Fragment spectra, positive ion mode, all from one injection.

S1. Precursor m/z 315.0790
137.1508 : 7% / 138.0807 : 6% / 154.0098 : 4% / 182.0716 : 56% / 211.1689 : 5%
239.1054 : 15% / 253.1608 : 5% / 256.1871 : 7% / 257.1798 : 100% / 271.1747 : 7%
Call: The ion is C10H16N2NaO8+. This scan alone may not settle the call. Much of the strong signal is not assigned to this ion. tR 117 s.

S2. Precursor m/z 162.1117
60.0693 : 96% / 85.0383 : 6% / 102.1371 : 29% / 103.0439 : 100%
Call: Best ion formula, uncertain: C7H16NO3+. This scan alone may not settle the call. Much of the strong signal is not assigned to this ion. tR 116 s.

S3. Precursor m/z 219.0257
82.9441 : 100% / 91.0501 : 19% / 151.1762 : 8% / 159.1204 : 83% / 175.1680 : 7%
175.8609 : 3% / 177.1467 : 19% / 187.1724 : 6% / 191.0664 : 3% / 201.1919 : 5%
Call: Likely inorganic or metal-containing ion. This scan alone may not settle the call. tR 113 s.

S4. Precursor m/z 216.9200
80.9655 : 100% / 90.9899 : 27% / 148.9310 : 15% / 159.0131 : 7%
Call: Likely inorganic or metal-containing ion. This scan alone may not settle the call. tR 112 s.

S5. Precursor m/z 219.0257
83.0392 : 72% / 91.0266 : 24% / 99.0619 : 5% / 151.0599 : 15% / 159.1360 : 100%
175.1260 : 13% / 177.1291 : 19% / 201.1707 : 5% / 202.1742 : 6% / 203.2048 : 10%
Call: Likely inorganic or metal-containing ion. This scan alone may not settle the call. tR 114 s.

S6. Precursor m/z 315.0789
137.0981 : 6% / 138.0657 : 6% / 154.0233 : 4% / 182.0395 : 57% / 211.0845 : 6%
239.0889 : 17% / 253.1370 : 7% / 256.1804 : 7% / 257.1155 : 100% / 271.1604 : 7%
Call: Best ion formula, uncertain: C10H16N2NaO8+. This scan alone may not settle the call. Much of the strong signal is not assigned to this ion. tR 117 s.

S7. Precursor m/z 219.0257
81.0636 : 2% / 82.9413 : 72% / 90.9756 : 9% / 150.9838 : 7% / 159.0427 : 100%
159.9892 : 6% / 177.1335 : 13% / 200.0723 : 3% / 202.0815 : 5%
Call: Likely inorganic or metal-containing ion. This scan alone may not settle the call. tR 113 s.

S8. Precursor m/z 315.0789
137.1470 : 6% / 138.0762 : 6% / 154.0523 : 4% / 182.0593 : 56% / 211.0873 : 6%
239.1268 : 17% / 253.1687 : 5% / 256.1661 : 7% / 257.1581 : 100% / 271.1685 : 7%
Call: Best ion formula, uncertain: C10H16N2NaO8+. This scan alone may not settle the call. Much of the strong signal is not assigned to this ion. tR 116 s.

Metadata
Source: Homo sapiens
Mass spectrometer: LTQ Orbitrap Velos (Thermo Scientific)
Study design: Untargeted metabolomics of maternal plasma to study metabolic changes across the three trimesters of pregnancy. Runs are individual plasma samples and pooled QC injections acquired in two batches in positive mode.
Material: maternal plasma
Title: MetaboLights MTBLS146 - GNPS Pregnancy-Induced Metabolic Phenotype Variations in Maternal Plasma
Tags: Homo sapiens
